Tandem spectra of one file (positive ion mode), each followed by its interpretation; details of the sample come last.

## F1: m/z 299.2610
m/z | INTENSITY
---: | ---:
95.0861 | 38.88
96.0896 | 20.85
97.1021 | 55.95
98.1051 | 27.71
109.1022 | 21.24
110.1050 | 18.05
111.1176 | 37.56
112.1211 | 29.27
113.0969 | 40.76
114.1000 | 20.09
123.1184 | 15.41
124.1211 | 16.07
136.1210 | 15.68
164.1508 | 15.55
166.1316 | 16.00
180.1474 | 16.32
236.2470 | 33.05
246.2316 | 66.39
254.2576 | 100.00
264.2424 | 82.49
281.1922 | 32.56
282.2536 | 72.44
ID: Tentative composition C18H35O3+. The call may need more than this one scan. tR 1014 s.

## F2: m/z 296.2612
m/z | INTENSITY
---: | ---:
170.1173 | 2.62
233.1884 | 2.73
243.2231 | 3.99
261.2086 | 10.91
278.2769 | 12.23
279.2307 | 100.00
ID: Composition C18H34NO2+; not identified further. A better scan would help confirm this. tR 1027 s.

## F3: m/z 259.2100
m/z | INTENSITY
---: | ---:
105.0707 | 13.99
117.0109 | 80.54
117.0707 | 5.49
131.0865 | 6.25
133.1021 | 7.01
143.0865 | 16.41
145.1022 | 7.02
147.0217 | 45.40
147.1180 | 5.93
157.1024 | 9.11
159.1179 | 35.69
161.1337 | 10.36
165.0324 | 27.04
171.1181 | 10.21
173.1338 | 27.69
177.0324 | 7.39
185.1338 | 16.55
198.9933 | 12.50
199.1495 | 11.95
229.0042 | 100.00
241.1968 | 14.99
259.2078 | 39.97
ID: Tentative composition C18H27O+. tR 1038 s.

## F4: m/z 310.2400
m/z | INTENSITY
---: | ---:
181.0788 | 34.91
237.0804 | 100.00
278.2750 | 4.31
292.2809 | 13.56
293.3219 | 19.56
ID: Tentative composition C18H32NO3+. Much of the strong signal is not assigned to this ion. tR 1109 s.

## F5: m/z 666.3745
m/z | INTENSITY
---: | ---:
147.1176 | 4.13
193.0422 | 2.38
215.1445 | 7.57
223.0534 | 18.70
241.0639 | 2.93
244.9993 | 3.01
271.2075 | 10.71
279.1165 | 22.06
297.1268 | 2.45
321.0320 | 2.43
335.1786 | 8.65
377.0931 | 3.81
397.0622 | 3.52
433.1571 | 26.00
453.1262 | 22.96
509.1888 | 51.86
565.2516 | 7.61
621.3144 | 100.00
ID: Losses from the precursor: C2H7N to 621.3144. Ranked ion formulas (unconfirmed): C35H58NO7P2+ (98% of fragment height). tR 1030 s.

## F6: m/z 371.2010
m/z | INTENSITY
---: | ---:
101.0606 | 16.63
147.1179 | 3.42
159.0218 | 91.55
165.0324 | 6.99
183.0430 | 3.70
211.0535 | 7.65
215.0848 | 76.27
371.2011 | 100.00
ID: Likely metal adduct ion. (p = 0.51). tR 1076 s.

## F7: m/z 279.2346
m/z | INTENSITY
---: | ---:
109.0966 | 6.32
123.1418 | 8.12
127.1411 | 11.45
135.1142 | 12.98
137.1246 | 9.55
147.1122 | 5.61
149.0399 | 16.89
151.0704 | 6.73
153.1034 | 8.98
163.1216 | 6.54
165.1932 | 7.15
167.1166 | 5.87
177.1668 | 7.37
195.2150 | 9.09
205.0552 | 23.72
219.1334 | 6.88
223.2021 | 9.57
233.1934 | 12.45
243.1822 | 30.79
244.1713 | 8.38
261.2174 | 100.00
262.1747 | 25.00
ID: Composition C18H31O2+; not identified further. A better scan would help confirm this. Much of the strong signal is not assigned to this ion. tR 1023 s.

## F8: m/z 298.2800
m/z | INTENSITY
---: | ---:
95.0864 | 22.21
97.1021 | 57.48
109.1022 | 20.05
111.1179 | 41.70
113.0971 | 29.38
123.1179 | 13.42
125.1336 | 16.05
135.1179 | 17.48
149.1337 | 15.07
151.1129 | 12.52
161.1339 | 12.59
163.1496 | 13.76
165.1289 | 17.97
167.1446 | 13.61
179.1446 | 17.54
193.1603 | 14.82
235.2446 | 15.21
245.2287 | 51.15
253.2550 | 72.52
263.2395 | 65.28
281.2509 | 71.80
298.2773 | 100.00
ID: By mass alone: 97.1021 C7H13+, 95.0864 C7H11+. tR 1021 s.

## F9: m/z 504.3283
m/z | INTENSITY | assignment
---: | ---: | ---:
319.1116 | 7.26 | C17H20O4P+
375.1748 | 100.00 | C21H28O4P+
431.2377 | 77.59 | C25H36O4P+
487.3005 | 26.34 | C29H44O4P+
ID: Tentative composition C29H47NO4P+. (p = 0.59). tR 1050 s.
Candidates for C29H43O4P [M+NH4]+, with the chance of each: CC(C)(C)c1cc2c(c(C(C)(C)C)c1)OP(=O)(O)Oc1c(cc(C(C)(C)C)cc1C(C)(C)C)C2 0.47; none of these 0.53

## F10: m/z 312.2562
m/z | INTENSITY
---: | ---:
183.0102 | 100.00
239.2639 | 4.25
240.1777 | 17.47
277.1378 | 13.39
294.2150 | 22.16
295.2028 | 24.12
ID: Composition C18H34NO3+; not identified further. A better scan would help confirm this. Much of the strong signal is not assigned to this ion. tR 1005 s.

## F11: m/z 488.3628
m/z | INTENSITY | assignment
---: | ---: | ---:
121.0658 | 37.28 | C8H9O+
133.0870 | 100.00 | 
147.0816 | 11.46 | C10H11O+
149.0975 | 2.33 | 
165.0923 | 64.65 | C10H13O2+
167.1078 | 3.22 | 
177.1135 | 30.44 | 
191.1082 | 3.20 | 
209.1190 | 29.66 | C12H17O3+
221.1400 | 2.58 | 
227.1291 | 2.31 | 
233.1918 | 34.94 | C16H25O+
235.1348 | 2.10 | 
253.1460 | 3.52 | 
259.2077 | 2.94 | 
271.1563 | 11.36 | C14H23O5+
277.2184 | 74.02 | 
315.1828 | 8.95 | C16H27O6+
321.2452 | 8.39 | 
354.1930 | 2.43 | 
359.2094 | 79.64 | C18H31O7+
471.3352 | 18.20 | C26H47O7+
ID: Tentatively CC(C)(C)CC(C)(C)c1ccc(OCCOCCOCCOCCOCCOCCO)cc1 or a related isomer (C26H46O7, [M+NH4]+). Likely class: Benzene and substituted derivatives. (p = 0.53). tR 1003 s.
Candidates for C26H46O7 [M+NH4]+, with the chance of each: CC(C)(C)CC(C)(C)c1ccc(OCCOCCOCCOCCOCCOCCO)cc1 0.46; none of these 0.54

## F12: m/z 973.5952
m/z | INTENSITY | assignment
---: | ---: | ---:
263.0211 | 4.36 | 
319.1222 | 9.11 | 
375.1784 | 53.32 | C28H23O+
431.2816 | 46.97 | 
487.3140 | 100.00 | C26H49O4P2+
488.4728 | 2.15 | 
ID: Ion C58H87O8P2+, likely [2M+H]+ of C29H43O4P; structure open. This ion alone may not settle the call. (p = 0.74). tR 1051 s.

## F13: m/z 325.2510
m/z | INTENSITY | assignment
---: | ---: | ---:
93.0706 | 25.68 | C7H9+
95.0863 | 65.09 | C7H11+
97.1019 | 24.94 | C7H13+
107.0864 | 25.29 | C8H11+
109.1020 | 66.89 | C8H13+
111.1178 | 18.42 | C8H15+
114.0923 | 100.00 | C6H12NO+
121.1021 | 38.57 | C9H13+
123.1178 | 48.41 | C9H15+
135.1178 | 45.39 | C10H15+
137.1338 | 20.21 | C10H17+
149.1335 | 60.45 | C11H17+
159.1178 | 21.66 | C12H15+
163.1492 | 16.70 | C12H19+
182.1188 | 15.75 | C10H16NO2+
207.2128 | 19.89 | C15H27+
235.2077 | 14.70 | C16H27O+
253.2183 | 25.49 | C16H29O2+
262.2184 | 25.83 | C17H28NO+
271.2284 | 71.29 | C16H31O3+
289.2554 | 26.56 | 
307.2657 | 79.44 | 
ID: Tentative composition C18H33N2O3+. A better scan would help confirm this. (p = 0.78). tR 1112 s.

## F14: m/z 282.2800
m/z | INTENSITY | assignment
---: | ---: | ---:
95.0864 | 3.97 | C7H11+
97.1021 | 6.85 | C7H13+
100.0766 | 3.20 | C5H10NO+
109.1022 | 3.49 | C8H13+
111.1179 | 5.37 | C8H15+
114.0923 | 5.85 | C6H12NO+
121.1022 | 3.31 | C9H13+
123.1179 | 2.74 | C9H15+
125.0971 | 2.54 | C8H13O+
128.1081 | 5.22 | C7H14NO+
135.1179 | 5.12 | C10H15+
142.1239 | 4.04 | C8H16NO+
149.1337 | 4.92 | C11H17+
156.1396 | 3.06 | C9H18NO+
163.1496 | 3.23 | 
170.1554 | 2.80 | C10H20NO+
177.1653 | 2.34 | 
184.1712 | 2.66 | C11H22NO+
198.1869 | 2.46 | C12H24NO+
247.2442 | 21.88 | C18H31+
265.2551 | 23.68 | C18H33O+
282.2815 | 100.00 | C18H36NO+ (precursor)
ID: Tentatively the lipid FA 18:1 amide (C18H35NO, [M+H]+). (p = 0.53). tR 1109 s.

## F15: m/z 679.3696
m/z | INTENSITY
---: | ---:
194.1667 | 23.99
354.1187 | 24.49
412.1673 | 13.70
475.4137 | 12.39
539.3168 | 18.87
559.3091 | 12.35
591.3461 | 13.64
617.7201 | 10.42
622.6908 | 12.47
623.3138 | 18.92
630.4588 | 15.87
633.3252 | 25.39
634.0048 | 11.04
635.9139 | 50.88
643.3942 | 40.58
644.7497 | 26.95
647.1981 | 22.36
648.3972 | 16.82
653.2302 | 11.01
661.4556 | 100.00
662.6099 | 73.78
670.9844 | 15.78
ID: Losses from the precursor: HCl to 643.3942, C2H6O to 633.3252. tR 1017 s.

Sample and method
Species: Mus musculus
MS platform: LTQ Orbitrap Velos
Study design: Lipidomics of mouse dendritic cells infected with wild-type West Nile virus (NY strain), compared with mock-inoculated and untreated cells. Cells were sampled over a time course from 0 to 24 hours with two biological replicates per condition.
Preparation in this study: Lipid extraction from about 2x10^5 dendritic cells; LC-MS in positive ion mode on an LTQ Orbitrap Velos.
Treatment: mock inoculum
Time: 12 h
Method: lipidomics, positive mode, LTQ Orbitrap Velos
Material: dendritic cells
Dataset: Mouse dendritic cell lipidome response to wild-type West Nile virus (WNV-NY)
Keywords: omics, proteomics, West Nile virus
